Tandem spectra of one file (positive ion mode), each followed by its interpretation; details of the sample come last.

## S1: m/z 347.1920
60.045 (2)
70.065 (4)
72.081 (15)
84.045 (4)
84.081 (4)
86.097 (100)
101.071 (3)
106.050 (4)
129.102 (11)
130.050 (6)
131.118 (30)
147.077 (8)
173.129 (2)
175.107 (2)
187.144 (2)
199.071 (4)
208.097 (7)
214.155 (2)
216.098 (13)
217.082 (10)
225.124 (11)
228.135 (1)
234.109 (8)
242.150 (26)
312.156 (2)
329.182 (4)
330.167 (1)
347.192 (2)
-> [M+H]+ of C14H26N4O6; a weak lead is Ile-Gln-Ser, CCC(C)C(N)C(=O)NC(CCC(N)=O)C(=O)NC(CO)C(=O)O or something close to it. Class: Polypeptides. (p = 0.51). Retention 50 s.
Peak assignments: 347.192: C14H27N4O6+ (precursor); 242.150: C11H20N3O3+; 234.109: C8H16N3O5+; 225.124: C11H17N2O3+; 217.082: C8H13N2O5+; 216.098: C8H14N3O4+; 208.097: C11H14NO3+; 147.077: C5H11N2O3+; 131.118: C6H15N2O+; 130.050: C5H8NO3+; 129.102: C6H13N2O+; 106.050: C3H8NO3+; 86.097: C5H12N+; 84.081: C5H10N+; 84.045: C4H6NO+; 72.081: C4H10N+
Chance of each structure for C14H26N4O6 [M+H]+: Ile-Gln-Ser, CCC(C)C(N)C(=O)NC(CCC(N)=O)C(=O)NC(CO)C(=O)O (0.20); Leu-Gln-Ser, CC(C)CC(N)C(=O)NC(CCC(N)=O)C(=O)NC(CO)C(=O)O (0.12); other (0.68)

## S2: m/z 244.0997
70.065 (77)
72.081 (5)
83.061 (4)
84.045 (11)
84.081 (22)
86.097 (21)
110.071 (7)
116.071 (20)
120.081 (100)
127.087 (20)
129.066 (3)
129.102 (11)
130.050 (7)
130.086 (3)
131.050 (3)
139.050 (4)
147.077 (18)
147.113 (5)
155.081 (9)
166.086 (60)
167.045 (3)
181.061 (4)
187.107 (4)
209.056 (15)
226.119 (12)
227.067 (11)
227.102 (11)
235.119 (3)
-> Ranked ion formulas (unconfirmed): C11H18NO3S+ (57% of fragment height). Small ions: 130.050 C5H8NO3+, 120.081 C8H10N+, 116.071 C5H10NO2+, 86.097 C5H12N+, 84.081 C5H10N+, 84.045 C4H6NO+, 72.081 C4H10N+, 70.065 C4H8N+. Retention 49 s.

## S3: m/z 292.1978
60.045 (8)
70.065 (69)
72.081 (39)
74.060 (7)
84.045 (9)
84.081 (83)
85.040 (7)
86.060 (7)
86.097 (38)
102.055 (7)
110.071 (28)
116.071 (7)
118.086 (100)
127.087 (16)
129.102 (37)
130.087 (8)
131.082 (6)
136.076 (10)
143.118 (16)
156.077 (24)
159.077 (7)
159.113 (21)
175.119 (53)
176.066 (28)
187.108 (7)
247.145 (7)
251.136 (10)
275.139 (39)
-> Ranked ion formulas (unconfirmed): C11H26N5O4+ (91% of fragment height). Small ions: 159.113 C7H15N2O2+, 159.077 C6H11N2O3+, 156.077 C6H10N3O2+, 143.118 C7H15N2O+, 131.082 C5H11N2O2+, 129.102 C6H13N2O+, 127.087 C6H11N2O+, 118.086 C5H12NO2+, 116.071 C5H10NO2+, 110.071 C5H8N3+, 102.055 C4H8NO2+, 86.097 C5H12N+, 86.060 C4H8NO+, 85.040 C3H5N2O+, 84.081 C5H10N+, 84.045 C4H6NO+, 74.060 C3H8NO+, 72.081 C4H10N+, 70.065 C4H8N+, 60.045 C2H6NO+. Retention 38 s.

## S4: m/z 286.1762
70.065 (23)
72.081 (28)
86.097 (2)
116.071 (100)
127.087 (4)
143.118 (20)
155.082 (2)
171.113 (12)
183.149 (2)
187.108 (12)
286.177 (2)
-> [M+H]+ of C13H23N3O4; a weak lead is Ala-Val-Pro, CC(N)C(=O)NC(C(=O)N1CCCC1C(=O)O)C(C)C or something close to it. Class: Carboxylic acids and derivatives. (p = 0.52). Retention 55 s.
Peak assignments: 286.177: C13H24N3O4+ (precursor); 187.108: C8H15N2O3+ (C5H9NO lost); 171.113: C8H15N2O2+; 143.118: C7H15N2O+; 116.071: C5H10NO2+; 72.081: C4H10N+; 70.065: C4H8N+
Chance of each structure for C13H23N3O4 [M+H]+: Ala-Val-Pro, CC(N)C(=O)NC(C(=O)N1CCCC1C(=O)O)C(C)C (0.52); Val-Ala-Pro, CC(NC(=O)C(N)C(C)C)C(=O)N1CCCC1C(=O)O (0.04); CC(C)CC(N)C(=O)NCC(=O)N1CCCC1C(=O)O (0.04); other (0.40)

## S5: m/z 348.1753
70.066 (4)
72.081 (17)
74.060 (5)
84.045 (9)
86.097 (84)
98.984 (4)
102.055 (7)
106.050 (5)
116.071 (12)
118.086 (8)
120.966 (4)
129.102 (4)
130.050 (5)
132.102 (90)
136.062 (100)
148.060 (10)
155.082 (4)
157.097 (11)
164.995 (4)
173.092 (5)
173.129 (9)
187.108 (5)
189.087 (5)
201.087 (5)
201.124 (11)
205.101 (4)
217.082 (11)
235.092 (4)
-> C14H26N3O7+; most likely C14H25N3O7 as [M+H]+. No structure assigned. This scan alone may not settle the call. (p = 0.71). Retention 45 s.
Peak assignments: 235.092: C8H15N2O6+; 217.082: C8H13N2O5+; 201.124: C9H17N2O3+; 201.087: C8H13N2O4+; 189.087: C7H13N2O4+; 187.108: C8H15N2O3+; 173.129: C8H17N2O2+; 173.092: C7H13N2O3+; 157.097: C7H13N2O2+; 155.082: C7H11N2O2+; 148.060: C5H10NO4+; 132.102: C6H14NO2+; 130.050: C5H8NO3+; 129.102: C6H13N2O+; 118.086: C5H12NO2+; 116.071: C5H10NO2+; 106.050: C3H8NO3+; 102.055: C4H8NO2+; 86.097: C5H12N+; 84.045: C4H6NO+; 74.060: C3H8NO+; 72.081: C4H10N+; 70.066: C4H8N+

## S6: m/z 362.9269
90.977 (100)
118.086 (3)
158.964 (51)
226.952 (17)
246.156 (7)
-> Reads as inorganic or metal-containing ion. (p = 0.80). Retention 37 s.

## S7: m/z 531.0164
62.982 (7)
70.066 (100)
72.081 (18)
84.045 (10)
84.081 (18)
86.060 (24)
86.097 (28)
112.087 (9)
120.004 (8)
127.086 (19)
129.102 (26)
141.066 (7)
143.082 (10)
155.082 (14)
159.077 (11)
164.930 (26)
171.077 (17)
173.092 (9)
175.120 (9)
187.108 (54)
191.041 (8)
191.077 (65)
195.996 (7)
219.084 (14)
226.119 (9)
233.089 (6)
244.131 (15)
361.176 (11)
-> Small ions: 173.092 C7H13N2O3+, 171.077 C7H11N2O3+, 159.077 C6H11N2O3+, 155.082 C7H11N2O2+, 143.082 C6H11N2O2+, 141.066 C6H9N2O2+, 129.102 C6H13N2O+, 127.086 C6H11N2O+, 112.087 C5H10N3+, 86.097 C5H12N+, 86.060 C4H8NO+, 84.081 C5H10N+, 84.045 C4H6NO+, 72.081 C4H10N+, 70.066 C4H8N+. Retention 38 s.

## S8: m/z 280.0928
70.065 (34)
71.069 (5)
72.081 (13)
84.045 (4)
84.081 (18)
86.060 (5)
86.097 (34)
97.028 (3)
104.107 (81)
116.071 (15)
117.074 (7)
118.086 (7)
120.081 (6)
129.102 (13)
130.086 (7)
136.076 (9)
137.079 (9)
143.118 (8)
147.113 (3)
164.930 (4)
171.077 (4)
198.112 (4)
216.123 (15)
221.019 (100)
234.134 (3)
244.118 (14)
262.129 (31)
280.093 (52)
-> Tentatively Glycero-3-phosphocholine, C[N+](C)(C)CCOP(=O)([O-])OCC(O)CO (C8H20NO6P, [M+Na]+). Class: Glycerophospholipids. (p = 0.68). Retention 38 s.
Peak assignments: 280.093: C8H20NNaO6P+ (precursor); 221.019: C5H11NaO6P+ (C3H9N lost); 136.076: C8H10NO+; 130.086: C6H12NO2+; 120.081: C8H10N+; 118.086: C5H12NO2+; 116.071: C5H10NO2+; 104.107: C5H14NO+; 86.097: C5H12N+; 86.060: C4H8NO+; 84.081: C5H10N+; 84.045: C4H6NO+; 72.081: C4H10N+; 70.065: C4H8N+
Chance of each structure for C8H20NO6P [M+Na]+: Glycero-3-phosphocholine, C[N+](C)(C)CCOP(=O)([O-])OCC(O)CO (0.68); beta-glycerylphosphocholine, C[N+](C)(C)CCOP(=O)([O-])OC(CO)CO (0.08); other (0.24)

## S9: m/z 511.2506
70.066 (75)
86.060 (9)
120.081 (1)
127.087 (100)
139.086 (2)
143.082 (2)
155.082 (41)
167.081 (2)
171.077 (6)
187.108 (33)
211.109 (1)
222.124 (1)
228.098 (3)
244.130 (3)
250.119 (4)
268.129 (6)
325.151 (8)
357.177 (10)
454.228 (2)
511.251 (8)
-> [M+H]+ of C22H34N6O8; a weak lead is CC(NC(=O)C1CCCN1C(=O)CNC(=O)C1CC(O)CN1C(=O)C1CCCN1C(=O)CN)C(=O)O or something close to it. Class: Polypeptides. (p = 0.65). Retention 55 s.
Peak assignments: 511.251: C22H35N6O8+ (precursor); 357.177: C15H25N4O6+; 325.151: C14H21N4O5+; 268.129: C12H18N3O4+; 250.119: C12H16N3O3+; 187.108: C8H15N2O3+; 171.077: C7H11N2O3+; 155.082: C7H11N2O2+; 127.087: C6H11N2O+; 86.060: C4H8NO+; 70.066: C4H8N+
Chance of each structure for C22H34N6O8 [M+H]+: CC(NC(=O)C1CCCN1C(=O)CNC(=O)C1CC(O)CN1C(=O)C1CCCN1C(=O)CN)C(=O)O (0.65); other (0.35)

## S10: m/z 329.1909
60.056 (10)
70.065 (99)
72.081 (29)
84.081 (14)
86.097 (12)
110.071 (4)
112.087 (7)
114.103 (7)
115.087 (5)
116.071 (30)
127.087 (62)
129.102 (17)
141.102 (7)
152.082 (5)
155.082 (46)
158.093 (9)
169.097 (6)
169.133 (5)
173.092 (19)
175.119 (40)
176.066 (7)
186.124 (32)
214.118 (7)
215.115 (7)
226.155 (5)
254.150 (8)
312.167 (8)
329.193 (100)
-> Ranked ion formulas (unconfirmed): C16H29N2O3S+ (61% of fragment height). Small ions: 173.092 C7H13N2O3+, 169.097 C8H13N2O2+, 158.093 C6H12N3O2+, 155.082 C7H11N2O2+, 141.102 C7H13N2O+, 129.102 C6H13N2O+, 127.087 C6H11N2O+, 116.071 C5H10NO2+, 114.103 C5H12N3+, 112.087 C5H10N3+, 86.097 C5H12N+, 84.081 C5H10N+, 72.081 C4H10N+, 70.065 C4H8N+. Retention 39 s.

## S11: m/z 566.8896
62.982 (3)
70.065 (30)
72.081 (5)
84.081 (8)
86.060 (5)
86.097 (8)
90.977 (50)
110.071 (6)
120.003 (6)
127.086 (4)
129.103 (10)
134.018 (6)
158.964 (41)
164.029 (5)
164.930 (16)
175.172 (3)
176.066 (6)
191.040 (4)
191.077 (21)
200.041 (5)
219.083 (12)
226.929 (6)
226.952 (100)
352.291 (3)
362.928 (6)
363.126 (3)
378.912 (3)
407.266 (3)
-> Reads as inorganic or metal-containing ion. This scan alone may not settle the call. (p = 0.78). Retention 38 s.

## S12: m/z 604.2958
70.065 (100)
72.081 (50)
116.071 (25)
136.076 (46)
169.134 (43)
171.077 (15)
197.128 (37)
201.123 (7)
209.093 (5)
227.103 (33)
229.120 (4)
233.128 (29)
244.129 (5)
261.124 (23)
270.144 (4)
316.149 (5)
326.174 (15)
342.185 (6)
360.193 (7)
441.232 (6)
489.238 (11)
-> [M+H]+ of C29H41N5O9; probably beta-casochemotide-1, CC(C)C(NC(=O)C1CCCN1C(=O)C(N)Cc1ccc(O)cc1)C(=O)NC(CCC(=O)O)C(=O)N1CCCC1C(=O)O or a near isomer. Class: Polypeptides. (p = 0.76). Retention 43 s.
Peak assignments: 261.124: C14H17N2O3+; 244.129: C10H18N3O4+; 233.128: C13H17N2O2+; 227.103: C10H15N2O4+; 209.093: C10H13N2O3+; 201.123: C9H17N2O3+; 197.128: C10H17N2O2+; 171.077: C7H11N2O3+; 169.134: C9H17N2O+; 136.076: C8H10NO+; 116.071: C5H10NO2+; 72.081: C4H10N+; 70.065: C4H8N+
Chance of each structure for C29H41N5O9 [M+H]+: beta-casochemotide-1, CC(C)C(NC(=O)C1CCCN1C(=O)C(N)Cc1ccc(O)cc1)C(=O)NC(CCC(=O)O)C(=O)N1CCCC1C(=O)O (0.76); other (0.24)

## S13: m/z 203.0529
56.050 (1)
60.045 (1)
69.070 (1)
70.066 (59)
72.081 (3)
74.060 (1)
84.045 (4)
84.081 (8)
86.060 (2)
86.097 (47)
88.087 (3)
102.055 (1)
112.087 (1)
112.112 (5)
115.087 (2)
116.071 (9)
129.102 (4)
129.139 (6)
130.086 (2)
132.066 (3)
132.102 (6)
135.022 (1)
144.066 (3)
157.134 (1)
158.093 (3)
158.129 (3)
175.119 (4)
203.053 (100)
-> Small ions: 84.045 C4H6NO+. Retention 37 s.

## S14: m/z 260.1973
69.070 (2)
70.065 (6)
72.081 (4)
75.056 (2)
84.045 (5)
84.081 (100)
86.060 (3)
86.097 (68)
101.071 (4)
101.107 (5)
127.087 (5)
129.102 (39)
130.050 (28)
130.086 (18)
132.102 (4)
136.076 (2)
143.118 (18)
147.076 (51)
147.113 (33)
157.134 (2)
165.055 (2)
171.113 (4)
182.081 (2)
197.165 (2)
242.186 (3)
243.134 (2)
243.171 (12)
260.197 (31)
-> [M+H]+ of C12H25N3O3; probably H-Lys-Leu-OH, CC(C)CC(NC(=O)C(N)CCCCN)C(=O)O or a near isomer. Class: Carboxylic acids and derivatives. (p = 0.74). Retention 39 s.
Peak assignments: 260.197: C12H26N3O3+ (precursor); 243.171: C12H23N2O3+ (NH3 lost); 171.113: C8H15N2O2+ (C4H11NO lost); 147.113: C6H15N2O2+; 147.076: C5H11N2O3+; 143.118: C7H15N2O+; 130.086: C6H12NO2+; 130.050: C5H8NO3+; 129.102: C6H13N2O+; 127.087: C6H11N2O+; 101.107: C5H13N2+; 101.071: C4H9N2O+; 86.097: C5H12N+; 84.081: C5H10N+; 84.045: C4H6NO+; 72.081: C4H10N+; 70.065: C4H8N+
Chance of each structure for C12H25N3O3 [M+H]+: Lysyl-Isoleucine, CCC(C)C(NC(=O)C(N)CCCCN)C(=O)O (0.09); isoleucyl-lysine, CCC(C)C(N)C(=O)NC(CCCCN)C(=O)O (0.05); H-Lys-Leu-OH, CC(C)CC(NC(=O)C(N)CCCCN)C(=O)O (0.05); 6-amino-2-(2-aminohexanoylamino)hexanoic acid, CCCCC(N)C(=O)NC(CCCCN)C(=O)O (0.03); other (0.78)

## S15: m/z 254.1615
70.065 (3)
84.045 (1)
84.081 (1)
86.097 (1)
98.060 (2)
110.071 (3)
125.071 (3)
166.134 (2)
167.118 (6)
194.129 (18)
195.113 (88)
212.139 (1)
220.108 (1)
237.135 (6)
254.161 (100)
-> [M+H]+ of C11H19N5O2; a weak lead is Verpacamide A, NC(N)=NCCCC1NC(=O)C2CCCN2C1=O or something close to it. Class: Carboxylic acids and derivatives. (p = 0.60). Retention 40 s.
Peak assignments: 254.161: C11H20N5O2+ (precursor); 237.135: C11H17N4O2+ (NH3 lost); 195.113: C10H15N2O2+ (CH5N3 lost); 194.129: C10H16N3O+ (CH4N2O lost); 167.118: C9H15N2O+ (C2H5N3O lost)
Chance of each structure for C11H19N5O2 [M+H]+: Verpacamide A, NC(N)=NCCCC1NC(=O)C2CCCN2C1=O (0.60); other (0.40)

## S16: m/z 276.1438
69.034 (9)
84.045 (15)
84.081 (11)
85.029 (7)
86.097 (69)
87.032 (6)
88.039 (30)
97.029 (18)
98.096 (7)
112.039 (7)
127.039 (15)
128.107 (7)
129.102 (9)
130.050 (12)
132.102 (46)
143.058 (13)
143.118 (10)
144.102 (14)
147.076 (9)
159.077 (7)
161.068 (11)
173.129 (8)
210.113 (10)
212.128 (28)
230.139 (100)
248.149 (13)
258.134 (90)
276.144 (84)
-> The ion is C11H19N5NaO2+. Class: Carboxylic acids and derivatives. This ion alone may not settle the call. (p = 0.92). Retention 44 s.
Peak assignments: 276.144: C11H19N5NaO2+ (precursor); 258.134: C11H17N5NaO+ (H2O lost); 248.149: C10H19N5NaO+ (CO lost); 173.129: C8H17N2O2+; 161.068: C7H10N2NaO+; 144.102: C7H14NO2+; 143.118: C7H15N2O+; 143.058: C7H8N2Na+; 132.102: C6H14NO2+; 130.050: C6H7N2Na+•; 129.102: C6H13N2O+; 128.107: C7H14NO+; 127.039: C7H6NNa+•; 112.039: C5H6NO2+; 98.096: C6H12N+; 97.029: C5H5O2+; 88.039: C3H6NO2+; 86.097: C5H12N+; 85.029: C4H5O2+; 84.081: C5H10N+; 84.045: C4H6NO+; 69.034: C4H5O+

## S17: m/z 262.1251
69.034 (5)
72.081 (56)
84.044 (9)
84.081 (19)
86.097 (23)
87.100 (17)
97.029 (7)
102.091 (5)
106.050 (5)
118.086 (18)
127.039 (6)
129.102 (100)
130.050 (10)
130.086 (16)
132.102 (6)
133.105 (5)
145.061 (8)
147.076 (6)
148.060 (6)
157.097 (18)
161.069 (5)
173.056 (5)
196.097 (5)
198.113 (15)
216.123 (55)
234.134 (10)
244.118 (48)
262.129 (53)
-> Small ions: 132.102 C6H14NO2+, 118.086 C5H12NO2+, 86.097 C5H12N+, 84.081 C5H10N+, 84.044 C4H6NO+, 72.081 C4H10N+. Retention 45 s.

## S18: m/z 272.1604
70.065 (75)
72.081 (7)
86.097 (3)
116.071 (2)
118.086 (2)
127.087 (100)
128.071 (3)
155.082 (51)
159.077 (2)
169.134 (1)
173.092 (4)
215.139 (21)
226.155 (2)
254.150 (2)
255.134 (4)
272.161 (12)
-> [M+H]+ of C12H21N3O4; a weak lead is Gly-Pro-Val, CC(C)C(NC(=O)C1CCCN1C(=O)CN)C(=O)O or something close to it. Class: Polypeptides. (p = 0.68). Retention 54 s.
Peak assignments: 272.161: C12H22N3O4+ (precursor); 255.134: C12H19N2O4+ (NH3 lost); 215.139: C10H19N2O3+ (C2H3NO lost); 173.092: C7H13N2O3+ (C5H9NO lost); 155.082: C7H11N2O2+; 127.087: C6H11N2O+; 72.081: C4H10N+; 70.065: C4H8N+
Chance of each structure for C12H21N3O4 [M+H]+: Gly-Pro-Val, CC(C)C(NC(=O)C1CCCN1C(=O)CN)C(=O)O (0.68); other (0.32)

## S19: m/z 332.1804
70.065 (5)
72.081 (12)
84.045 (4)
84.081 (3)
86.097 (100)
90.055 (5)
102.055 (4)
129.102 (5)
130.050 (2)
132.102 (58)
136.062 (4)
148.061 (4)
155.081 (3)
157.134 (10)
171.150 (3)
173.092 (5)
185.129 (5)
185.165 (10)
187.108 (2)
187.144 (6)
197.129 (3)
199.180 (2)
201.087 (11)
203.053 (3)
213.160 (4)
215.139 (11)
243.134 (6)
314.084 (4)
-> [M+H]+ of C14H25N3O6; a weak lead is Ala-Glu-Ile, CCC(C)C(NC(=O)C(CCC(=O)O)NC(=O)C(C)N)C(=O)O or something close to it. (p = 0.51). Retention 43 s.
Peak assignments: 243.134: C11H19N2O4+ (C3H7NO2 lost); 215.139: C10H19N2O3+; 213.160: C11H21N2O2+; 201.087: C8H13N2O4+; 187.144: C9H19N2O2+; 185.165: C10H21N2O+; 185.129: C9H17N2O2+; 173.092: C7H13N2O3+; 157.134: C8H17N2O+; 148.061: C5H10NO4+; 132.102: C6H14NO2+; 129.102: C6H13N2O+; 90.055: C3H8NO2+; 86.097: C5H12N+; 84.045: C4H6NO+; 72.081: C4H10N+; 70.065: C4H8N+
Chance of each structure for C14H25N3O6 [M+H]+: Glu-Ala-Ile, CCC(C)C(NC(=O)C(C)NC(=O)C(N)CCC(=O)O)C(=O)O (0.06); Ala-Glu-Ile, CCC(C)C(NC(=O)C(CCC(=O)O)NC(=O)C(C)N)C(=O)O (0.05); other (0.89)

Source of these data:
Sample origin: Bacteroides thetaiotaomicron
Mass spectrometer: Q Exactive
Preparation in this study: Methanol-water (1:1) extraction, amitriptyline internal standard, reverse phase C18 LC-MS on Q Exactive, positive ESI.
Dose: 10 uL
Medium: diluted BHI
Material: culture supernatant
Extract: methanol-water (1:1)
Setting: anaerobic
Treatment: none (BHI only)
Strain: VPI-5482
Time: 12 h
Method: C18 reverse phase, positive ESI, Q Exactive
Project: Bacteroides thetaiotaomicron
